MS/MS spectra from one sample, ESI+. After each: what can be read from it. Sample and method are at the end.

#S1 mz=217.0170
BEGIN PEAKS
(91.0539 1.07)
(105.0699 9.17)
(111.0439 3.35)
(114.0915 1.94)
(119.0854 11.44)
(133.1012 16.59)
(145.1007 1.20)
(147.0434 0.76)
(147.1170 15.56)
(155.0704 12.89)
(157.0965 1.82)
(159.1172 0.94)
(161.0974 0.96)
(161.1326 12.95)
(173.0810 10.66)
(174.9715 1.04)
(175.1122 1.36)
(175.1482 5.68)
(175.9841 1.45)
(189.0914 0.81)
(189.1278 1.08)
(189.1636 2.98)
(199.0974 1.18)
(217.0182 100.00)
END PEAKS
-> Low-mass fragments fit 91.0539 C7H7+. Retention 21.6 min.

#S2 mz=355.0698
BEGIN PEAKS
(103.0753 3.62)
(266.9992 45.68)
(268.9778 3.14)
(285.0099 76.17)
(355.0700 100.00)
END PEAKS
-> Likely siloxane background ion. Retention 21.9 min.

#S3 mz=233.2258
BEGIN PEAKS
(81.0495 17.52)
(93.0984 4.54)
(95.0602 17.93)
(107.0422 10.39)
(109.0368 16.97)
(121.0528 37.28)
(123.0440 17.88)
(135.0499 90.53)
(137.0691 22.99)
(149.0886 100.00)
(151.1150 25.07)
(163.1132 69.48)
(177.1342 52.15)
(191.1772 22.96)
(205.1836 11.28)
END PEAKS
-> Composition C17H29+; not identified further. A better scan would help confirm this. Some main peaks are unassigned, so the spectrum may be mixed. Retention 22.3 min.

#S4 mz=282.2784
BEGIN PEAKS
(95.0854 5.26) <C7H11+>
(97.0645 1.69) <C6H9O+>
(97.1009 6.14) <C7H13+>
(98.1043 0.95)
(100.0753 2.88) <C5H10NO+>
(107.0851 1.56) <C8H11+>
(109.1012 4.90) <C8H13+>
(110.1052 1.76)
(111.0802 1.59) <C7H11O+>
(111.1166 3.33) <C8H15+>
(114.0912 5.09) <C6H12NO+>
(121.1010 2.57) <C9H13+>
(123.1165 2.18) <C9H15+>
(125.0957 1.81) <C8H13O+>
(128.1071 4.45) <C7H14NO+>
(135.1167 4.93) <C10H15+>
(139.1115 1.70) <C9H15O+>
(142.1228 1.89) <C8H16NO+>
(149.1326 3.66) <C11H17+>
(156.1378 1.60) <C9H18NO+>
(163.1482 3.34)
(165.1627 1.28)
(170.1548 1.57) <C10H20NO+>
(177.1637 1.19)
(180.1841 0.89)
(184.1712 0.98)
(198.1867 1.13)
(212.2001 1.02)
(222.2320 1.03)
(246.2295 2.18)
(247.2300 2.19)
(247.2445 4.85)
(264.2402 2.55)
(264.2633 1.54)
(265.2542 4.50)
(282.2797 100.00) <precursor>
END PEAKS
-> A weak lead: FA 18:1 amide, C18H35NO, [M+H]+. Retention 23.2 min.

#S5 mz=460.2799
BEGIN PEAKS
(176.9923 10.09) <C3H7NaO5P+>
(295.2426 6.00)
(417.2375 100.00) <C19H39NaO6P+ (C2H5N lost)>
(460.2783 13.20) <precursor>
END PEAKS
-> A weak lead: LPE O-16:1, C21H44NO6P, [M+Na]+. Retention 22.0 min.

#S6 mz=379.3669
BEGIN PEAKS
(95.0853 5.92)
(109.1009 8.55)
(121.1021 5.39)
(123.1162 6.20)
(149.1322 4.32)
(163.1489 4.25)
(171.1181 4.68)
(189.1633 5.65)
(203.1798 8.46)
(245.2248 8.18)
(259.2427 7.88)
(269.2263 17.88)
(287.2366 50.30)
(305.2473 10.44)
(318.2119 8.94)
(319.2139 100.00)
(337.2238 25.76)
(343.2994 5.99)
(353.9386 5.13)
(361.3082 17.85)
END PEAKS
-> Best ion formula, uncertain: C24H47N2O+. A better scan would help confirm this. Retention 21.6 min.

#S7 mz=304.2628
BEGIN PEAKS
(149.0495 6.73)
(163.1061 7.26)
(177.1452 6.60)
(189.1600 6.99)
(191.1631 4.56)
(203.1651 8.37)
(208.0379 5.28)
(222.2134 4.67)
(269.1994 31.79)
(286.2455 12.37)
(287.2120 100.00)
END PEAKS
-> Best ion formula, uncertain: C20H34NO+. Some main peaks are unassigned, so the spectrum may be mixed. Retention 21.0 min.

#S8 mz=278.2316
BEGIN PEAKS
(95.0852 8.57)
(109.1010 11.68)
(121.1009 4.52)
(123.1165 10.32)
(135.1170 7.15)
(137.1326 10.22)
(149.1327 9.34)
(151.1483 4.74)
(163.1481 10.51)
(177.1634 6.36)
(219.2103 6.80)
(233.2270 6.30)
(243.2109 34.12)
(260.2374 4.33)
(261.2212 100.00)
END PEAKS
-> No annotation. Retention 21.7 min.

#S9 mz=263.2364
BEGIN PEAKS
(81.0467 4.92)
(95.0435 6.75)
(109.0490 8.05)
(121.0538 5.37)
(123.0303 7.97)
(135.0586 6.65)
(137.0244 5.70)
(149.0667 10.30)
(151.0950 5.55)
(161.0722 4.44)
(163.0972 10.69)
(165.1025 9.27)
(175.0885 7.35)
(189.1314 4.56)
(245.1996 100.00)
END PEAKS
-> Composition C18H31O+; not identified further. A better scan would help confirm this. Some main peaks are unassigned, so the spectrum may be mixed. Retention 22.5 min.

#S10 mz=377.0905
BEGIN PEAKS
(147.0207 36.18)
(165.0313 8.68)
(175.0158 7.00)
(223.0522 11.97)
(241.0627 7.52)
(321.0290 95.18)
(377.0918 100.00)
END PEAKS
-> Likely metal adduct ion. Retention 20.8 min.

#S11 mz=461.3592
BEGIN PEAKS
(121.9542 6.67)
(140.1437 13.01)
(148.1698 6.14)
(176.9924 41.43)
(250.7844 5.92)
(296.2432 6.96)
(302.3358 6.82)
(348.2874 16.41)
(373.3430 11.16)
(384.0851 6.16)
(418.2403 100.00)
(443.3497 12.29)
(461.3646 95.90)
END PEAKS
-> Neutral losses: H2O to 443.3497. Low-mass fragments fit 140.1437 C9H18N+. Retention 22.0 min.

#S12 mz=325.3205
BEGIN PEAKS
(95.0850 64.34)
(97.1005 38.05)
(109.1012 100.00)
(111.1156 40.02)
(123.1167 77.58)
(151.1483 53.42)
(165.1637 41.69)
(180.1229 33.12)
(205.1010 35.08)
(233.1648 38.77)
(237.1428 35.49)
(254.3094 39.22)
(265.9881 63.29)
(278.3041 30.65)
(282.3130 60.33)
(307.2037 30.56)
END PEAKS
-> Best ion formula, uncertain: C20H41N2O+. Retention 21.4 min.

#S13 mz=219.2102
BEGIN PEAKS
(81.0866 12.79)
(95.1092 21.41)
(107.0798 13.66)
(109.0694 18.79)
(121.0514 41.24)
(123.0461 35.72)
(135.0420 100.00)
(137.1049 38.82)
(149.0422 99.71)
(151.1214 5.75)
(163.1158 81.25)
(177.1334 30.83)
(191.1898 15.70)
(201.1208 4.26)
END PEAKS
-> Composition C16H27+; not identified further. A better scan would help confirm this. Some main peaks are unassigned, so the spectrum may be mixed. Retention 20.7 min.

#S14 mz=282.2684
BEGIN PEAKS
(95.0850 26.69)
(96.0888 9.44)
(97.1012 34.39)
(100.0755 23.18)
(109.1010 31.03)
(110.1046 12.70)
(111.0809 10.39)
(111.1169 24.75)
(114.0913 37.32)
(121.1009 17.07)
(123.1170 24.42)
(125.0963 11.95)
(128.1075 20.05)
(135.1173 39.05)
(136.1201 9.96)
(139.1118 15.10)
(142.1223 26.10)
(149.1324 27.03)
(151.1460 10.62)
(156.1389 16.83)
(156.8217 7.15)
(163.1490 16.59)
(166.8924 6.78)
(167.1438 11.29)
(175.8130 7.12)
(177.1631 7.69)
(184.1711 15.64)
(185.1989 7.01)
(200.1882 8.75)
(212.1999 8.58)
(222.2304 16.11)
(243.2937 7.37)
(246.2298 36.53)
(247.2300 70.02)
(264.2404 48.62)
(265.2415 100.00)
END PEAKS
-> Not annotated. Retention 22.0 min.

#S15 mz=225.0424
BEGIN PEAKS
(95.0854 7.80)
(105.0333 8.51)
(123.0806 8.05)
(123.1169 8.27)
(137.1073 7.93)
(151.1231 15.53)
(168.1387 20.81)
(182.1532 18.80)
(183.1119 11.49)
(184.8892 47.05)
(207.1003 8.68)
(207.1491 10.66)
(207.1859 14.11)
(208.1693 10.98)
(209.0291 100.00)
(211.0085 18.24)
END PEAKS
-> No confident match or formula. Retention 20.6 min.

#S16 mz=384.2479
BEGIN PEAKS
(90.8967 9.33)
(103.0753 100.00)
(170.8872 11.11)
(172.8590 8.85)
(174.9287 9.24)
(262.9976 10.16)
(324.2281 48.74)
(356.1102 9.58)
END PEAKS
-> Neutral losses: C2H4O2 to 324.2281. Low-mass fragments fit 103.0753 C5H11O2+. Candidate ion formulas, none certain: C19H34N3O5+, score 0.20. Retention 21.6 min.

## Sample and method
Species: Homo sapiens
MS platform: LTQ Orbitrap Velos
Time: 24 hours
Method: lipidomics, positive mode
Treatment: MERS-CoV expressing RFP infection
Material: Calu-3 2B4 cells
Study: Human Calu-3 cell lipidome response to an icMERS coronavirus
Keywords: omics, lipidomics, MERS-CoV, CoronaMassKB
